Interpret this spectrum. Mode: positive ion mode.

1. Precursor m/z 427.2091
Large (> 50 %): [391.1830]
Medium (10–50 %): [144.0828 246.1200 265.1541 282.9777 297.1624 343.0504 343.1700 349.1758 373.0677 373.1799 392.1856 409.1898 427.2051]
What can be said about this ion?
Tentative composition C23H32NaO6+. Retention time: 2.2 min.

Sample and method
Species: Homo sapiens
Instrument: maXis
Study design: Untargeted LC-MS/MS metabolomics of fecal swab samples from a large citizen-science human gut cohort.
This injection: extract: 90% ethanol, resuspended in 50% methanol; material: feces; clinical group: unhealthy (not otherwise specified)
Project: AmericanGut3K dataset
Tags: Fecal
Repository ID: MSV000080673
